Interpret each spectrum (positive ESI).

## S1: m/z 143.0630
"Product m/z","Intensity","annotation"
"55.0549","9","C4H7+ (loss of C2H4N2S)"
"58.0662","4",""
"69.0453","42","C3H5N2+ (loss of C3H6S)"
"75.0265","16","C3H7S+ (loss of C3H4N2)"
"83.0861","10","C6H11+ (loss of N2S)"
"93.0369","6",""
"97.1017","18",""
"113.9373","5",""
"125.0233","23",""
"125.0960","7",""
"143.0631","100","C6H11N2S+ precursor"
Call: Ion formula probably C6H11N2S+. This spectrum alone may not be enough to confirm it. Estimated probability 0.74. Elutes at 10.9 min.
Structure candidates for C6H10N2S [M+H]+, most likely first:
3-imidazol-1-ylpropane-1-thiol, SCCCn1ccnc1, p=26%
something else, p=74%

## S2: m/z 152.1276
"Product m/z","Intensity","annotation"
"59.0497","13","C3H7O+ (loss of C3H11NO2)"
"69.0340","5","C4H5O+ (loss of C2H13NO2)"
"71.9346","3",""
"73.0652","100","C4H9O+ (loss of C2H9NO2)"
"88.0046","7",""
"89.0600","51","C4H9O2+ (loss of C2H9NO)"
"97.9232","3",""
"117.0911","15","C6H13O2+ (loss of H2O + NH3)"
"135.1009","30","C6H15O3+ (loss of NH3)"
Call: [M+NH4]+ of C6H14O3, probably 2-(2-Ethoxyethoxy)ethanol, CCOCCOCCO. Likely class: Organooxygen compounds. Estimated probability 0.81. Elutes at 10.9 min.
Structure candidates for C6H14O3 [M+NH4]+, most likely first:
2-(2-Ethoxyethoxy)ethanol, CCOCCOCCO, p=81%
something else, p=19%

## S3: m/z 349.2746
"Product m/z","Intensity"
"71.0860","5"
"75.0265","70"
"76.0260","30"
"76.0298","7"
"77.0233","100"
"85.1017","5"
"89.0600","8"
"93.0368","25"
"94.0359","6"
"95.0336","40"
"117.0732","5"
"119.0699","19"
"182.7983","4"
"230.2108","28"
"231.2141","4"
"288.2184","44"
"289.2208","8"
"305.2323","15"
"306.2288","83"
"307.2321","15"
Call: Low-mass fragments fit 119.0699 C5H11O3+, 89.0600 C4H9O2+, 77.0233 C2H5O3+. Elutes at 10.9 min.

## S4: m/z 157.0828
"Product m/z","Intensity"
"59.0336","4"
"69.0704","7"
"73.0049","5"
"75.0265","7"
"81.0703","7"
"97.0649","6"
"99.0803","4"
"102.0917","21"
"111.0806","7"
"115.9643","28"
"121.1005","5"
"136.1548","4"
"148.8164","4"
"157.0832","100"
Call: Ion formula probably C6H14NaO3+. Another ion of the same compound would help confirm this. Elutes at 10.9 min.

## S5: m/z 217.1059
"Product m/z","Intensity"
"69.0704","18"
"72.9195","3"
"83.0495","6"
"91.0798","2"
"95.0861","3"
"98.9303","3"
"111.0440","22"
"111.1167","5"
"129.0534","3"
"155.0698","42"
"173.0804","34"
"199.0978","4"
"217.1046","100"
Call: Formula candidates: C10H17O5+ (score 0.76, explains 81%). If right, neutral C10H16O5, [M+H]+. Under C10H17O5+: fragments: 173.0804 C8H13O4+, 155.0698 C8H11O3+, 129.0534 C6H9O3+, 111.1167 C8H15+, 111.0440 C6H7O2+, 95.0861 C7H11+, 83.0495 C5H7O+, 69.0704 C5H9+. Elutes at 11.0 min.

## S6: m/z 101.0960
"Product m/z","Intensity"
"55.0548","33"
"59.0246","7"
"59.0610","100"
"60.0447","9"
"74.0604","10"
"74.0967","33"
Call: Ion formula probably C6H13O+. A better scan would help confirm this. Some main peaks are unassigned, so the spectrum may be mixed. Elutes at 11.0 min.

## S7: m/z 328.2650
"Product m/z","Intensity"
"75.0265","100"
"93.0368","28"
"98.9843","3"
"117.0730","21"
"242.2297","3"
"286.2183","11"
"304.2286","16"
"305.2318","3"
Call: Formula candidates: C19H38NOS+ (score 0.14, explains 70%). Neutral losses: C3H6 to 286.2183. Elutes at 11.0 min.

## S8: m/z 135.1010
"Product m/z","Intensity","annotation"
"59.0497","2",""
"73.0653","100","C4H9O+ (loss of C2H6O2)"
"74.0685","4",""
"89.0601","24","C4H9O2+ (loss of C2H6O)"
Call: [M+H]+ of C6H14O3, probably 2-(2-Ethoxyethoxy)ethanol, CCOCCOCCO. Likely class: Organooxygen compounds. Estimated probability 0.80. Elutes at 11.0 min.
Structure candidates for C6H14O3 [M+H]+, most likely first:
2-(2-Ethoxyethoxy)ethanol, CCOCCOCCO, p=80%
something else, p=20%

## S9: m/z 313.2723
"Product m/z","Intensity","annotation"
"55.0549","5","C4H7+"
"57.0341","6","C3H5O+"
"57.0706","23","C4H9+"
"67.0547","9","C5H7+"
"69.0703","7","C5H9+"
"71.0861","19","C5H11+"
"81.0703","15","C6H9+"
"83.0860","12","C6H11+"
"85.1015","8","C6H13+"
"91.0545","100","C7H7+"
"92.0578","4",""
"95.0858","25","C7H11+"
"97.1014","9","C7H13+"
"109.1011","16","C8H13+"
"123.1167","3",""
"149.0230","45",""
"257.2477","7","C16H33O2+ (loss of C3H4O)"
"313.2732","31","C19H37O3+ precursor"
Call: Tentatively the lipid MG 16:0 (C19H38O4, [M+H-H2O]+). Estimated probability 0.57. Elutes at 11.1 min.

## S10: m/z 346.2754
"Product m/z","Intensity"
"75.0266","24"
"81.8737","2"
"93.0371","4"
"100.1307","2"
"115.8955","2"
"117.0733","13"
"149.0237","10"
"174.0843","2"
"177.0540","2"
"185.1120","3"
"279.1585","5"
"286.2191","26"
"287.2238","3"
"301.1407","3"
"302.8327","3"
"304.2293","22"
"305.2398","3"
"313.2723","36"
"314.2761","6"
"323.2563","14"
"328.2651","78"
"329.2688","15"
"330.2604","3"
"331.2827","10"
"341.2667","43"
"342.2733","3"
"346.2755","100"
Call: Neutral losses: H2O to 328.2651, C3H6 to 304.2293. Elutes at 11.1 min.

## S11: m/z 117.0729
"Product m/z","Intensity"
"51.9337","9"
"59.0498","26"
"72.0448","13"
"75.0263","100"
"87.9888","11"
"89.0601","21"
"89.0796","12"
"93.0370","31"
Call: Ion formula C6H13S+; adduct and structure open. A better scan would help confirm this. Elutes at 11.1 min.

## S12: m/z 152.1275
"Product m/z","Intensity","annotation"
"53.9084","4",""
"59.0497","21","C3H7O+ (loss of C3H11NO2)"
"73.0652","100","C4H9O+ (loss of C2H9NO2)"
"89.0598","51","C4H9O2+ (loss of C2H9NO)"
"117.0908","11","C6H13O2+ (loss of H2O + NH3)"
"133.1633","4",""
"135.1011","40","C6H15O3+ (loss of NH3)"
Call: [M+NH4]+ of C6H14O3, probably 2-(2-Ethoxyethoxy)ethanol, CCOCCOCCO. Likely class: Organooxygen compounds. Estimated probability 0.81. Elutes at 11.1 min.
Structure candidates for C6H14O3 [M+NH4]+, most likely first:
2-(2-Ethoxyethoxy)ethanol, CCOCCOCCO, p=81%
something else, p=19%

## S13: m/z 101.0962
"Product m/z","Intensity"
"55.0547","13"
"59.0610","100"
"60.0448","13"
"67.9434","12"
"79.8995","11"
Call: Ion formula probably C6H13O+. A better scan would help confirm this. Some main peaks are unassigned, so the spectrum may be mixed. Elutes at 11.1 min.

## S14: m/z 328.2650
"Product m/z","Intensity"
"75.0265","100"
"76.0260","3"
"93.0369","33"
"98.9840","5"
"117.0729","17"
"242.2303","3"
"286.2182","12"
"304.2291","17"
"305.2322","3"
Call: Formula candidates: C19H38NOS+ (score 0.15, explains 67%). Neutral losses: C3H6 to 286.2182. Elutes at 11.2 min.

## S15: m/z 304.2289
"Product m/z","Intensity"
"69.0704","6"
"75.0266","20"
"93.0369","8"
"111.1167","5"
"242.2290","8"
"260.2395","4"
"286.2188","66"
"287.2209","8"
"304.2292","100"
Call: Formula candidates: C16H34NO2S+ (score 0.45, explains 75%). Neutral losses: H2O to 286.2188. Low-mass fragments fit 111.1167 C8H15+, 69.0704 C5H9+. Elutes at 11.2 min.

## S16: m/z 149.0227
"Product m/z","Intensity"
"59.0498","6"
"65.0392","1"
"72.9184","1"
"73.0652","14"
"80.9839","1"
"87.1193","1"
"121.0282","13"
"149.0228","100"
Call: Ion formula C8H5O3+; adduct and structure open. A better scan would help confirm this. Elutes at 11.2 min.

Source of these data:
The study covers: Bacteria, Fungi
Acquired on: Q Exactive Plus
This injection: setting: high humidity chamber (94% relative humidity); material: building material coupon swab
Dataset: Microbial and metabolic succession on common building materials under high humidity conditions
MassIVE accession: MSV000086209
